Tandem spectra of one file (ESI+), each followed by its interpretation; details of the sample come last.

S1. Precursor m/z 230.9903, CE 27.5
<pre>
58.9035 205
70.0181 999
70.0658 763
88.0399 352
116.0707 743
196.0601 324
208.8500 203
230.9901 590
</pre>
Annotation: No confident match or formula.

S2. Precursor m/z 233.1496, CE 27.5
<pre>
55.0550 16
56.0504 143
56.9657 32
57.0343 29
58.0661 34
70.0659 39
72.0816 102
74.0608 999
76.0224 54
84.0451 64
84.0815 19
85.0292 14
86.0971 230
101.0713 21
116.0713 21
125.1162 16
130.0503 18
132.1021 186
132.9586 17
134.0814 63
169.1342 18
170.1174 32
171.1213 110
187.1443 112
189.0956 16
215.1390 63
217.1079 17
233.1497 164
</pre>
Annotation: Ion C10H21N2O4+, likely [M+H]+ of C10H20N2O4; structure open. Class: Carboxylic acids and derivatives. Estimated probability 0.96.
Structure candidates for C10H20N2O4 [M+H]+, most likely first: Threonylleucine, CC(C)CC(NC(=O)C(N)C(C)O)C(=O)O (0.30); Thr-Ile, CCC(C)C(NC(=O)C(N)C(C)O)C(=O)O (0.10); not listed (0.60)
Peak formulas, by exact mass: 56.0504 C3H6N+; 72.0816 C4H10N+; 74.0608 C3H8NO+; 84.0451 C4H6NO+; 86.0971 C5H12N+; 132.1021 C6H14NO2+; 134.0814 C5H12NO3+ (C5H9NO lost); 187.1443 C9H19N2O2+ (CH2O2 lost); 215.1390 C10H19N2O3+ (H2O lost); 233.1497 C10H21N2O4+ precursor

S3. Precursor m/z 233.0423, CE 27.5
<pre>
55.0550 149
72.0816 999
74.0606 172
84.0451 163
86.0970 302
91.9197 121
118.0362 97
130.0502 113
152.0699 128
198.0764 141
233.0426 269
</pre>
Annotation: Low-mass fragments fit 130.0502 C5H8NO3+, 84.0451 C4H6NO+, 74.0606 C3H8NO+.

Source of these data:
Species named by the depositors: Pleuropterus multiflorus
Instrument: Q Exactive
Project: Reference metabolome of Pleuropterus multiflorus, several tissues, redundant spectra removed
